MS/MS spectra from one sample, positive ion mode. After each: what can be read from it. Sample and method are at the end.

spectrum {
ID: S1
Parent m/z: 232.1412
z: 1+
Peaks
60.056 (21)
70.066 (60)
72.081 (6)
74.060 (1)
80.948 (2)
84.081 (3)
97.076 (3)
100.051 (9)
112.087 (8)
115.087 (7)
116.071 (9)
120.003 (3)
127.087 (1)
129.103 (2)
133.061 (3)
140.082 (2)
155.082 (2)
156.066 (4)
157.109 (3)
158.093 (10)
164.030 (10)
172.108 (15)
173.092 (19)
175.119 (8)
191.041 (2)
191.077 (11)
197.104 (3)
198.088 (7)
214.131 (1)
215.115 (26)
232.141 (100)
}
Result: [M+H]+ of C8H17N5O3; a weak lead is Gly-Arg, N=C(N)NCCCC(NC(=O)CN)C(=O)O or something close to it. Class: Carboxylic acids and derivatives. (p = 0.64). Retention 0.6 min.
Possible structures for C8H17N5O3 [M+H]+ (probability): Gly-Arg, N=C(N)NCCCC(NC(=O)CN)C(=O)O, p=64% | Arginylglycine, N=C(N)NCCCC(N)C(=O)NCC(=O)O, p=3% | other, p=33%
Peaks: 70.066 C4H8N+ | 72.081 C4H10N+ | 84.081 C5H10N+ | 97.076 C5H9N2+ | 100.051 C3H6N3O+ | 112.087 C5H10N3+ | 115.087 C5H11N2O+ | 116.071 C5H10NO2+ | 129.103 C6H13N2O+ | 133.061 C4H9N2O3+ loss of C4H9N3 | 140.082 C6H10N3O+ loss of C2H8N2O2 | 157.109 C6H13N4O+ loss of C2H5NO2 | 158.093 C6H12N3O2+ loss of C2H6N2O | 172.108 C7H14N3O2+ loss of CH4N2O | 173.092 C7H13N2O3+ loss of CH5N3 | 175.119 C6H15N4O2+ loss of C2H3NO | 197.104 C8H13N4O2+ loss of H2O + NH3 | 215.115 C8H15N4O3+ loss of NH3 | 232.141 C8H18N5O3+ precursor

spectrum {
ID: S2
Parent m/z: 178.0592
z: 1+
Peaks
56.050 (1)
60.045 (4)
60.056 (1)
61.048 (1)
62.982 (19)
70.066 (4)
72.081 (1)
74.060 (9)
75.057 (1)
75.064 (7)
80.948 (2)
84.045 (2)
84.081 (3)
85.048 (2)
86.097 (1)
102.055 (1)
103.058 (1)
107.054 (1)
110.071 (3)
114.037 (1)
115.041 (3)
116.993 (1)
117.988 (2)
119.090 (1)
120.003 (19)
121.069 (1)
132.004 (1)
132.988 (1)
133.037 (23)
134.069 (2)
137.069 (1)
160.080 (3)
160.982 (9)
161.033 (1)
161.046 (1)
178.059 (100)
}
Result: Ion formula C6H9N3NaO2+; adduct and structure open. This ion alone may not settle the call. Retention 0.6 min.

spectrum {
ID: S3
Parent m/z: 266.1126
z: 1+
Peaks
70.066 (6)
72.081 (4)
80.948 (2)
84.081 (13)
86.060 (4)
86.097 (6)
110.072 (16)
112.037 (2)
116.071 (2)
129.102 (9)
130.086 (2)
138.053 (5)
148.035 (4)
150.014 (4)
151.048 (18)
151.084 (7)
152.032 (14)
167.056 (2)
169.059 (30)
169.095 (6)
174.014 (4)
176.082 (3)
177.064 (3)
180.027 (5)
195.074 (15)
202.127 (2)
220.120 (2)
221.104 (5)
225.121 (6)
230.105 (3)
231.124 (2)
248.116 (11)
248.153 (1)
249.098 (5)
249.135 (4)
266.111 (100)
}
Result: Best ion formula, uncertain: C10H17N3NaO4+. (p = 0.59). Retention 0.6 min.
Peaks: 70.066 C4H8N+ | 72.081 C4H10N+ | 84.081 C5H10N+ | 86.060 C4H8NO+ | 86.097 C5H12N+ | 110.072 C5H8N3+ | 112.037 C3H7NNaO2+ | 116.071 C5H10NO2+ | 129.102 C6H13N2O+ | 130.086 C6H12NO2+ | 138.053 C5H9NNaO2+ | 151.048 C5H8N2NaO2+ | 151.084 C6H12N2NaO+ | 152.032 C5H7NNaO3+ | 169.059 C5H10N2NaO3+ loss of C5H7NO | 169.095 C6H14N2NaO2+ loss of C4H3NO2 | 176.082 C9H10N3O+ loss of CH7NaO3 | 177.064 C7H10N2NaO2+ loss of C3H7NO2 | 180.027 C6H7NNaO4+ loss of C4H10N2 | 195.074 C7H12N2NaO3+ loss of C3H5NO | 266.111 C10H17N3NaO4+ precursor

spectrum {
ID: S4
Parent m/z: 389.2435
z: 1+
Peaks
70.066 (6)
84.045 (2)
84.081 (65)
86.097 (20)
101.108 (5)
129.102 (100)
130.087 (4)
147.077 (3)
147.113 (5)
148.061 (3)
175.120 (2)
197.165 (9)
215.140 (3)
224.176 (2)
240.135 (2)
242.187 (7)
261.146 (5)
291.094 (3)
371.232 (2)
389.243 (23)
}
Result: Tentative formulas, best first: C22H33N2O4+ (75% of fragment height). The first would be C22H32N2O4 as [M+H]+. Assuming C22H33N2O4+: peaks explained: 197.165 C11H21N2O+, 147.113 C6H15N2O2+, 129.102 C6H13N2O+, 101.108 C5H13N2+, 86.097 C5H12N+, 84.081 C5H10N+, 70.066 C4H8N+. Retention 0.7 min.

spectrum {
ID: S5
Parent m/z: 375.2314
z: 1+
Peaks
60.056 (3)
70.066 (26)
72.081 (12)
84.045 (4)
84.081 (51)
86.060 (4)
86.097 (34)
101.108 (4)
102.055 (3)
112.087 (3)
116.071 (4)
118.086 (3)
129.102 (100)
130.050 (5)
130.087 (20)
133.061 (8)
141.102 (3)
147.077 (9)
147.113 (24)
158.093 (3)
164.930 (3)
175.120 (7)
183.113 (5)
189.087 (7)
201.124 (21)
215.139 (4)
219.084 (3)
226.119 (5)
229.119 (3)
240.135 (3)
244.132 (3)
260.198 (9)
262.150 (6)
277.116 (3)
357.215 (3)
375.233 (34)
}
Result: Tentative formulas, best first: C18H35N2O4S+ (92% of fragment height). The first would be C18H34N2O4S as [M+H]+. Assuming C18H35N2O4S+: main product ions: 201.124 C9H17N2O3+, 189.087 C7H13N2O4+, 183.113 C9H15N2O2+, 147.113 C6H15N2O2+, 147.077 C5H11N2O3+, 133.061 C4H9N2O3+, 130.087 C6H12NO2+, 130.050 C5H8NO3+, 129.102 C6H13N2O+, 116.071 C5H10NO2+, 86.097 C5H12N+, 86.060 C4H8NO+, 84.081 C5H10N+, 84.045 C4H6NO+, 72.081 C4H10N+, 70.066 C4H8N+. Retention 0.7 min.

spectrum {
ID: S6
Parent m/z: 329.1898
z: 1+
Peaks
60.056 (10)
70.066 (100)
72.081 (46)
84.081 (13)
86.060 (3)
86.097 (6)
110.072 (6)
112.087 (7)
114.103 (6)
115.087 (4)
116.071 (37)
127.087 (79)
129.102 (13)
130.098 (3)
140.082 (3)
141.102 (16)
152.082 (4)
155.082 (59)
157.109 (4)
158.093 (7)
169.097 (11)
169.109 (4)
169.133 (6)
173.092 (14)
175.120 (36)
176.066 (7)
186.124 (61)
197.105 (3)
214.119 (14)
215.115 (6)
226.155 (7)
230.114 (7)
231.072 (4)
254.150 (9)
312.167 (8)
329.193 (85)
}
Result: Fragments with one fitting formula: 173.092 C7H13N2O3+, 169.097 C8H13N2O2+, 158.093 C6H12N3O2+, 155.082 C7H11N2O2+, 141.102 C7H13N2O+, 129.102 C6H13N2O+, 127.087 C6H11N2O+, 116.071 C5H10NO2+, 114.103 C5H12N3+, 112.087 C5H10N3+, 110.072 C5H8N3+, 86.097 C5H12N+, 84.081 C5H10N+, 72.081 C4H10N+, 70.066 C4H8N+. Commonly read as 70.066 (proline immonium), though other structures fit. Retention 0.7 min.

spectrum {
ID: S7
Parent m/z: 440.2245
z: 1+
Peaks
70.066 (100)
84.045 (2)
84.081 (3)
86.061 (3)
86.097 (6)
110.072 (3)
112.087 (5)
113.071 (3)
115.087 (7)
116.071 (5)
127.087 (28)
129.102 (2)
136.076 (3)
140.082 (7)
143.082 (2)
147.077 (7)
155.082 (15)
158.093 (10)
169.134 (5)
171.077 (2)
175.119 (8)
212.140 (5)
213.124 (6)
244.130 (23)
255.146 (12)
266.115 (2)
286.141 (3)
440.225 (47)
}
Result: Ion C18H30N7O6+, likely [M+H]+ of C18H29N7O6; structure open. This scan alone may not settle the call. (p = 0.81). Retention 0.7 min.
Possible structures for C18H29N7O6 [M+H]+ (probability): N=C(N)NCCCC(NC(=O)C1CCCN1C(=O)CNC(=O)C1CCC(=O)N1)C(=O)O (in silico), p=13% | other, p=87%
Peaks: 70.066 C4H8N+ | 86.097 C5H12N+ | 112.087 C5H10N3+ | 115.087 C5H11N2O+ | 116.071 C5H10NO2+ | 127.087 C6H11N2O+ | 140.082 C6H10N3O+ | 147.077 C5H11N2O3+ | 155.082 C7H11N2O2+ | 158.093 C6H12N3O2+ | 169.134 C9H17N2O+ | 175.119 C6H15N4O2+ | 212.140 C10H18N3O2+ | 213.124 C10H17N2O3+ | 244.130 C10H18N3O4+ | 255.146 C11H19N4O3+ | 440.225 C18H30N7O6+ precursor

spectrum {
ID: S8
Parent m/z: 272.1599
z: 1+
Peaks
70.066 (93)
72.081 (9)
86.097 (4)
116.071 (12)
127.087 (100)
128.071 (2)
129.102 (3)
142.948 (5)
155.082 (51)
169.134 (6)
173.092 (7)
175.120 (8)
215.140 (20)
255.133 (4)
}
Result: [M+H]+ of C12H21N3O4; a weak lead is Gly-Pro-Val, CC(C)C(NC(=O)C1CCCN1C(=O)CN)C(=O)O or something close to it. Class: Polypeptides. (p = 0.68). Retention 0.7 min.
Possible structures for C12H21N3O4 [M+H]+ (probability): Gly-Pro-Val, CC(C)C(NC(=O)C1CCCN1C(=O)CN)C(=O)O, p=68% | other, p=32%
Peaks: 70.066 C4H8N+ | 72.081 C4H10N+ | 86.097 C5H12N+ | 116.071 C5H10NO2+ | 127.087 C6H11N2O+ | 155.082 C7H11N2O2+ | 169.134 C9H17N2O+ | 173.092 C7H13N2O3+ loss of C5H9NO | 215.140 C10H19N2O3+ loss of C2H3NO

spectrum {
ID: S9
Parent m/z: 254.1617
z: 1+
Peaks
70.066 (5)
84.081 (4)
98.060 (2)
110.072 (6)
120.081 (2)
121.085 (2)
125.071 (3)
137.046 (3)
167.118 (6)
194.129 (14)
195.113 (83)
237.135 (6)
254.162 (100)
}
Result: [M+H]+ of C11H19N5O2; a weak lead is Verpacamide A, NC(N)=NCCCC1NC(=O)C2CCCN2C1=O or something close to it. Class: Carboxylic acids and derivatives. (p = 0.59). Retention 0.8 min.
Possible structures for C11H19N5O2 [M+H]+ (probability): Verpacamide A, NC(N)=NCCCC1NC(=O)C2CCCN2C1=O, p=59% | other, p=41%
Peaks: 70.066 C4H8N+ | 84.081 C5H10N+ | 110.072 C5H8N3+ | 167.118 C9H15N2O+ loss of C2H5N3O | 194.129 C10H16N3O+ loss of CH4N2O | 195.113 C10H15N2O2+ loss of CH5N3 | 237.135 C11H17N4O2+ loss of NH3 | 254.162 C11H20N5O2+ precursor

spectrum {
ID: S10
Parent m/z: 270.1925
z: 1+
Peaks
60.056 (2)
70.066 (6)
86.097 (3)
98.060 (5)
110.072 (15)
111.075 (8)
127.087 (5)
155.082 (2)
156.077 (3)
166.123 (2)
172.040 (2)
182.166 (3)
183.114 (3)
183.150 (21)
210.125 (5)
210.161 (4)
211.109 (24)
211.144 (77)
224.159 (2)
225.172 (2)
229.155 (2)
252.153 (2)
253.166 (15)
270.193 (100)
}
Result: [M+H]+ of C12H23N5O2; a weak lead is cyclo(L-Leu-Arg), CC(C)CC1NC(=O)C(CCCNC(=N)N)NC1=O or something close to it. Class: Carboxylic acids and derivatives. (p = 0.55). Retention 0.8 min.
Possible structures for C12H23N5O2 [M+H]+ (probability): cyclo(L-Leu-Arg), CC(C)CC1NC(=O)C(CCCNC(=N)N)NC1=O, p=55% | CCC(C)C1NC(=O)C(CCCNC(=N)N)NC1=O (in silico), p=6% | other, p=39%
Peaks: 70.066 C4H8N+ | 98.060 C5H8NO+ | 110.072 C5H8N3+ | 127.087 C6H11N2O+ | 156.077 C6H10N3O2+ | 183.150 C10H19N2O+ loss of C2H5N3O | 210.125 C10H16N3O2+ loss of C2H8N2 | 210.161 C11H20N3O+ loss of CH4N2O | 211.144 C11H19N2O2+ loss of CH5N3 | 253.166 C12H21N4O2+ loss of NH3 | 270.193 C12H24N5O2+ precursor

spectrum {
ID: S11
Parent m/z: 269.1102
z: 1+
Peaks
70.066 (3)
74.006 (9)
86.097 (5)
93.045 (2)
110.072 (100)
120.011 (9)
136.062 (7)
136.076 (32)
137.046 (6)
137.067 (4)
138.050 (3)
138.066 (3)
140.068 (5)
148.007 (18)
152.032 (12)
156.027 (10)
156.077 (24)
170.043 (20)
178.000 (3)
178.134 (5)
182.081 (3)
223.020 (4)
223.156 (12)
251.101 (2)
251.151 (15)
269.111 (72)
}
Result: Fragments with one fitting formula: 136.062 C5H6N5+. Retention 0.8 min.

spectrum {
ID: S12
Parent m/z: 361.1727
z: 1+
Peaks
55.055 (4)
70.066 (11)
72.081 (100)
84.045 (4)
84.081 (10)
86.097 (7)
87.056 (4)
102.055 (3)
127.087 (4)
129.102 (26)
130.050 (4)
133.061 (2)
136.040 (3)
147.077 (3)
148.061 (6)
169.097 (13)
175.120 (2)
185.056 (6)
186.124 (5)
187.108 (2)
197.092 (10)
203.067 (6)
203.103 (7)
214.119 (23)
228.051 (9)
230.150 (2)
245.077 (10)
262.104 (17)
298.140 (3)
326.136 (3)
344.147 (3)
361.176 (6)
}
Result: [M+H]+ of C14H24N4O7; a weak lead is Val-Asn-Glu, CC(C)C(N)C(=O)NC(CC(N)=O)C(=O)NC(CCC(=O)O)C(=O)O or something close to it. (p = 0.61). Retention 0.8 min.
Possible structures for C14H24N4O7 [M+H]+ (probability): Val-Asn-Glu, CC(C)C(N)C(=O)NC(CC(N)=O)C(=O)NC(CCC(=O)O)C(=O)O, p=61% | other, p=39%
Peaks: 55.055 C4H7+ | 70.066 C4H8N+ | 72.081 C4H10N+ | 84.081 C5H10N+ | 86.097 C5H12N+ | 127.087 C6H11N2O+ | 129.102 C6H13N2O+ | 148.061 C5H10NO4+ | 169.097 C8H13N2O2+ | 185.056 C7H9N2O4+ | 186.124 C8H16N3O2+ | 197.092 C9H13N2O3+ | 203.067 C7H11N2O5+ | 203.103 C8H15N2O4+ | 214.119 C9H16N3O3+ | 228.051 C9H10NO6+ | 245.077 C9H13N2O6+ | 262.104 C9H16N3O6+ loss of C5H9NO | 361.176 C14H25N4O7+ precursor

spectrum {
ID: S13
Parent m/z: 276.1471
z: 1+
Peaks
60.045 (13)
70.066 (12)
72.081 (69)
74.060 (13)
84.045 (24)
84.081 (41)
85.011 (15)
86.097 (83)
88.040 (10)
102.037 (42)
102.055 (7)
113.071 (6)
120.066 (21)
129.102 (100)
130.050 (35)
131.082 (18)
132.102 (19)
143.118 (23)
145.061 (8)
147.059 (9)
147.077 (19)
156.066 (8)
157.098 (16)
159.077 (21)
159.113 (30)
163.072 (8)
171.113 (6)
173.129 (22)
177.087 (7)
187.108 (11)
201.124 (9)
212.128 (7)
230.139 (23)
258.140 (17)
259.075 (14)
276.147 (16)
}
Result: Fragments with one fitting formula: 173.129 C8H17N2O2+, 171.113 C8H15N2O2+, 159.113 C7H15N2O2+, 157.098 C7H13N2O2+, 143.118 C7H15N2O+, 132.102 C6H14NO2+, 131.082 C5H11N2O2+, 129.102 C6H13N2O+, 113.071 C5H9N2O+, 102.055 C4H8NO2+, 88.040 C3H6NO2+, 86.097 C5H12N+, 84.081 C5H10N+, 84.045 C4H6NO+, 74.060 C3H8NO+, 72.081 C4H10N+, 70.066 C4H8N+, 60.045 C2H6NO+. Commonly read as 86.097 (leucine or isoleucine immonium), 84.081 (lysine or pipecolate immonium), 84.045 (glutamate or glutamine fragment), though other structures fit. Retention 0.8 min.

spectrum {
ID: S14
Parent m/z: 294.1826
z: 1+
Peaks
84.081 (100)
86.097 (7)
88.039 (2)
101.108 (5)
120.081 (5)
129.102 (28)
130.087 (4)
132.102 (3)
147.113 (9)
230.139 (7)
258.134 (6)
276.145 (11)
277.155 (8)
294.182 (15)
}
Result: [M+H]+ of C15H23N3O3; a weak lead is Lysylphenylalanine, NCCCCC(N)C(=O)NC(Cc1ccccc1)C(=O)O or something close to it. Class: Carboxylic acids and derivatives. (p = 0.57). Retention 0.8 min.
Possible structures for C15H23N3O3 [M+H]+ (probability): Lysylphenylalanine, NCCCCC(N)C(=O)NC(Cc1ccccc1)C(=O)O, p=57% | phenylalanyllysine, NCCCCC(NC(=O)C(N)Cc1ccccc1)C(=O)O, p=6% | other, p=37%
Peaks: 84.081 C5H10N+ | 86.097 C5H12N+ | 101.108 C5H13N2+ | 120.081 C8H10N+ | 129.102 C6H13N2O+ | 130.087 C6H12NO2+ | 147.113 C6H15N2O2+ | 277.155 C15H21N2O3+ loss of NH3 | 294.182 C15H24N3O3+ precursor

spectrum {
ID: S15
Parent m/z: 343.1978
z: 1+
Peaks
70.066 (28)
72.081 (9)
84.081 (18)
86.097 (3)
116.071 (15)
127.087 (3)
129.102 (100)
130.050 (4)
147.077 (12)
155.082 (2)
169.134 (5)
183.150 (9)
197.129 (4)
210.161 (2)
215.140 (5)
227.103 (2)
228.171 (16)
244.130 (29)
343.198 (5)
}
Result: Ion C15H27N4O5+, likely [M+H]+ of C15H26N4O5; structure open. (p = 0.75). Retention 0.9 min.
Peaks: 70.066 C4H8N+ | 72.081 C4H10N+ | 84.081 C5H10N+ | 116.071 C5H10NO2+ | 129.102 C6H13N2O+ | 130.050 C5H8NO3+ | 147.077 C5H11N2O3+ | 169.134 C9H17N2O+ | 183.150 C10H19N2O+ | 215.140 C10H19N2O3+ | 228.171 C11H22N3O2+ | 244.130 C10H18N3O4+ loss of C5H9NO | 343.198 C15H27N4O5+ precursor

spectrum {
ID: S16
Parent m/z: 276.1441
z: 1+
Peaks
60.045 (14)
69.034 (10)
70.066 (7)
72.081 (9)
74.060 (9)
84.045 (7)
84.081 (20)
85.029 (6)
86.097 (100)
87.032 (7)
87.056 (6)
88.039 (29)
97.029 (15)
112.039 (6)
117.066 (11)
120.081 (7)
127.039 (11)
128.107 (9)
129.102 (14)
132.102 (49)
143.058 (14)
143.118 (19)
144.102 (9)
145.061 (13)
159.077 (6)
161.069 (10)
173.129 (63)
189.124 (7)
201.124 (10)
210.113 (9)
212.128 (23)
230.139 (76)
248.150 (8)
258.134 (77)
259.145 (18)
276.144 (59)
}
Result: [M+Na]+ of C11H19N5O2; a weak lead is Verpacamide A, NC(N)=NCCCC1NC(=O)C2CCCN2C1=O or something close to it. Class: Carboxylic acids and derivatives. This ion alone may not settle the call. (p = 0.54). Retention 0.9 min.
Peaks: 60.045 C2H6NO+ | 69.034 C4H5O+ | 70.066 C4H8N+ | 72.081 C4H10N+ | 74.060 C3H8NO+ | 84.045 C4H6NO+ | 84.081 C5H10N+ | 85.029 C4H5O2+ | 86.097 C5H12N+ | 87.056 C3H7N2O+ | 88.039 C3H6NO2+ | 97.029 C5H5O2+ | 112.039 C5H6NO2+ | 117.066 C4H9N2O2+ | 120.081 C8H10N+ | 127.039 C7H6NNa+• | 128.107 C7H14NO+ | 129.102 C6H13N2O+ | 132.102 C6H14NO2+ | 143.058 C7H8N2Na+ | 143.118 C7H15N2O+ | 144.102 C7H14NO2+ | 145.061 C6H8N3Na+• | 161.069 C7H10N2NaO+ | 173.129 C8H17N2O2+ | 248.150 C10H19N5NaO+ loss of CO | 258.134 C11H17N5NaO+ loss of H2O | 276.144 C11H19N5NaO2+ precursor

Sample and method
Species: Bacteroides thetaiotaomicron
Acquired on: Q Exactive
Preparation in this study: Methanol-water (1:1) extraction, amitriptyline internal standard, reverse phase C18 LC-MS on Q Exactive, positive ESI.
Sample metadata: material: culture supernatant; medium: diluted BHI; time: 24 h; treatment: phloretin; method: C18 reverse phase, positive ESI, Q Exactive; setting: anaerobic; dose: 100 uL; extract: methanol-water (1:1); strain: VPI-5482
Project: Bacteroides thetaiotaomicron
